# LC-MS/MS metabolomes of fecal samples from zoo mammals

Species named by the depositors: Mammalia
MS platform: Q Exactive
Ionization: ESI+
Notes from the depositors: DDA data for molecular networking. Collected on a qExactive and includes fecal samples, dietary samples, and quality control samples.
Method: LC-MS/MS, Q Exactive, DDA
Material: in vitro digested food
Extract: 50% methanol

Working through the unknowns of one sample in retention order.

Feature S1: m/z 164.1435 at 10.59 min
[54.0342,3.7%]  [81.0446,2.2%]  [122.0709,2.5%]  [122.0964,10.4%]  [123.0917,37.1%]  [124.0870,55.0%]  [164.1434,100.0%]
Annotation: Ion formula probably C11H18N+. This scan alone may not settle the call.

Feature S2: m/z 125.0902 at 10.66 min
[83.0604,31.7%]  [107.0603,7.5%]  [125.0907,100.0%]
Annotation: The ion is C6H10N3+. The selected precursor is its M+1 isotope peak. Confidence 0.92.

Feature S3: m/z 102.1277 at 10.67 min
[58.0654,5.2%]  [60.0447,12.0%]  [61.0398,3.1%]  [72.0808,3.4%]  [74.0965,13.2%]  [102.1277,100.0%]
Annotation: Likely Triethylamine, CCN(CC)CC (C6H15N, [M+H]+). Confidence 0.82.
Assigned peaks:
102.1277 C6H16N+ precursor
74.0965 C4H12N+ (loss of C2H4)
72.0808 C4H10N+ (loss of C2H6)
58.0654 C3H8N+ (loss of C3H8)
Structure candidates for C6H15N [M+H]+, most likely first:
Triethylamine, CCN(CC)CC, p=0.82
none of these, p=0.18

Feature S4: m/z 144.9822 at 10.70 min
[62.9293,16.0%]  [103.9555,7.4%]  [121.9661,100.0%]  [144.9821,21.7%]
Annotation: Likely inorganic or metal-containing ion. Confidence 0.80.

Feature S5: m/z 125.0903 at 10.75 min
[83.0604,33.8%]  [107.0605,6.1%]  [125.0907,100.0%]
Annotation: The ion is C6H10N3+. The selected precursor is its M+1 isotope peak. Confidence 0.94.

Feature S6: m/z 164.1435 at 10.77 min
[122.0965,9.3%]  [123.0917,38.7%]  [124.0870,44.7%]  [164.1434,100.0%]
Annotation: Ion formula probably C11H18N+. This scan alone may not settle the call.

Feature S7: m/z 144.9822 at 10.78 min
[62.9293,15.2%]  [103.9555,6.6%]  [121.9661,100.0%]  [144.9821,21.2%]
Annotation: Likely inorganic or metal-containing ion. Confidence 0.80.

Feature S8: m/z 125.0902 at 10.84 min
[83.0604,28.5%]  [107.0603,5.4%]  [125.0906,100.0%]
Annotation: The ion is C6H10N3+. The selected precursor is its M+1 isotope peak. Confidence 0.93.
